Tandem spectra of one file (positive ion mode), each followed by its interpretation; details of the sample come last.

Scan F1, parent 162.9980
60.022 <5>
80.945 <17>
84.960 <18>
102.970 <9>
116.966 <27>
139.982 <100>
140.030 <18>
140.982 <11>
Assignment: Likely inorganic or metal-containing ion. Confidence 0.80. RT = 0.5 min

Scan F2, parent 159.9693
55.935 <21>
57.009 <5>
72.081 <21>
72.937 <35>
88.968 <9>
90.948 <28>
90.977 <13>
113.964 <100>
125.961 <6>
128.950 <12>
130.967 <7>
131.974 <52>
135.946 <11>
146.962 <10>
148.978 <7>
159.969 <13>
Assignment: Likely inorganic or metal-containing ion. Confidence 0.80. RT = 1.7 min

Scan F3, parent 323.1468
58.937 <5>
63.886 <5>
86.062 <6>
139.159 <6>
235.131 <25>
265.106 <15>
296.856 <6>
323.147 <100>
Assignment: Ion formula probably C15H24NaO6+. Confidence 0.73. RT = 2.0 min.
Peak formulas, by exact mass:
235.131 C12H20NaO3+ (loss of C3H4O3)
265.106 C12H18NaO5+ (loss of C3H6O)
323.147 C15H24NaO6+ precursor

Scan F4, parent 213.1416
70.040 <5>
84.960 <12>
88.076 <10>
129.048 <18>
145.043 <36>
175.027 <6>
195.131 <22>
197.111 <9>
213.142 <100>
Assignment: Precursor loses H2O to 195.131. RT = 2.1 min

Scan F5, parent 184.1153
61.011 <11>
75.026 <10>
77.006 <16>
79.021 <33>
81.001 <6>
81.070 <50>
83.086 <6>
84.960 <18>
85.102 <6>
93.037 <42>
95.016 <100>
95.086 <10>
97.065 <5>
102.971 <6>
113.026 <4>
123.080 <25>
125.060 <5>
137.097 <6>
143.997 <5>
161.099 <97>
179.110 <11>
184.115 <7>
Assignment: Small ions: 95.086 C7H11+, 85.102 C6H13+, 83.086 C6H11+, 81.070 C6H9+. RT = 2.1 min

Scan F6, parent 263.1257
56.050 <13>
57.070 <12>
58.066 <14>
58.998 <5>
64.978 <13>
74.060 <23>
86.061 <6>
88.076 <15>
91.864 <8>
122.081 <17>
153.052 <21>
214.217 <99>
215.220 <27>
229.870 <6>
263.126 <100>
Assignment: Small ions: 122.081 C4H12NO3+, 88.076 C4H10NO+, 86.061 C4H8NO+, 74.060 C3H8NO+, 58.066 C3H8N+, 57.070 C4H9+, 56.050 C3H6N+. RT = 2.2 min

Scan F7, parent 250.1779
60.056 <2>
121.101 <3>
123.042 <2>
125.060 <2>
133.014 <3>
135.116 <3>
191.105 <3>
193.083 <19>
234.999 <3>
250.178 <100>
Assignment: The ion is C13H25NNaO2+. Another ion of the same compound would help confirm this. RT = 2.3 min

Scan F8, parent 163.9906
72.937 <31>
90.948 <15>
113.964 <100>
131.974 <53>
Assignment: Likely inorganic or metal-containing ion. Confidence 0.80. RT = 2.3 min

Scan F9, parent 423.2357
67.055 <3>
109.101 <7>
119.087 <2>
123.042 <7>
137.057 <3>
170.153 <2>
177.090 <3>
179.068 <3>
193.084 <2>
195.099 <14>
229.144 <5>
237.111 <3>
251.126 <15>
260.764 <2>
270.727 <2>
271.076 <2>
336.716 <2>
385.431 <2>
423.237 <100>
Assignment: Ion formula probably C21H36NaO7+. Confidence 0.85. RT = 2.4 min.
Peak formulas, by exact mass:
67.055 C5H7+
109.101 C8H13+
123.042 C5H8NaO2+
137.057 C6H10NaO2+
177.090 C9H14NaO2+
179.068 C8H12NaO3+
193.084 C9H14NaO3+
195.099 C9H16NaO3+
229.144 C12H21O4+ (loss of C9H15NaO3)
237.111 C11H18NaO4+ (loss of C10H18O3)
251.126 C12H20NaO4+ (loss of C9H16O3)
423.237 C21H36NaO7+ precursor

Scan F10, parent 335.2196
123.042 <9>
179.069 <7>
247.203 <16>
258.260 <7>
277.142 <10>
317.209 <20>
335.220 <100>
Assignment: Ion formula probably C18H32NaO4+. Confidence 0.86. RT = 2.4 min.
Peak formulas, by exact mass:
123.042 C5H8NaO2+
179.069 C8H12NaO3+ (loss of C10H20O)
247.203 C15H28NaO+ (loss of C3H4O3)
277.142 C14H22NaO4+ (loss of C4H10)
317.209 C18H30NaO3+ (loss of H2O)
335.220 C18H32NaO4+ precursor

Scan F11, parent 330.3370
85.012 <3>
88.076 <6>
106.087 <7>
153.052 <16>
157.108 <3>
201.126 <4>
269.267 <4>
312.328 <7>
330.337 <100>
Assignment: The ion is C20H44NO2+. RT = 2.5 min

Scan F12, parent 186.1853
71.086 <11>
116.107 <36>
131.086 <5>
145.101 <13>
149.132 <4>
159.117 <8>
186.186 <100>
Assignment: Ion C11H24NO+, likely [M+H]+ of C11H23NO; structure open. A better scan would help confirm this. Confidence 0.87. RT = 2.5 min.
Peak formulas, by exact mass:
71.086 C5H11+ (loss of C6H13NO)
116.107 C6H14NO+ (loss of C5H10)
186.186 C11H24NO+ precursor

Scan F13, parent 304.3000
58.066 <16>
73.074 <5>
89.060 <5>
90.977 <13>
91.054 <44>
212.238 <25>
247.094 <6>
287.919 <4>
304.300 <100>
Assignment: [M]+ of C21H38N; a weak lead is Benzododecinium, CCCCCCCCCCCC[N+](C)(C)Cc1ccccc1 or something close to it. Class: Benzene and substituted derivatives. Confidence 0.53. RT = 2.6 min.
Chance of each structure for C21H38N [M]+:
Benzododecinium, CCCCCCCCCCCC[N+](C)(C)Cc1ccccc1, p=0.53
none of these, p=0.47
Peak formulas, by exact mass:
58.066 C3H8N+
91.054 C7H7+
212.238 C14H30N+ (loss of C7H8)
304.300 C21H38N+ precursor

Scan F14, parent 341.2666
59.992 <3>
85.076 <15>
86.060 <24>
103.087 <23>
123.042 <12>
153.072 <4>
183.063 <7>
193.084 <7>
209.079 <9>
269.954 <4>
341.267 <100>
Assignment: Small ions: 103.087 C4H11N2O+, 86.060 C4H8NO+, 85.076 C4H9N2+. RT = 2.7 min

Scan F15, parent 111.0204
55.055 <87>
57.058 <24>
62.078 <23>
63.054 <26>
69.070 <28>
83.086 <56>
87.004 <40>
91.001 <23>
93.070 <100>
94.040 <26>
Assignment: No annotation. RT = 3.7 min

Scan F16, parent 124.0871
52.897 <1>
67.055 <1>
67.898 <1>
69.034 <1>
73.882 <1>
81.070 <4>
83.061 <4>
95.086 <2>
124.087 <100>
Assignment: The ion is C6H10N3+. RT = 4.5 min

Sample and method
MS platform: Q Exactive
Run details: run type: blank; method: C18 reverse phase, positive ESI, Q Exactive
Project: SD Zoo - Rhino fecal samples 2019
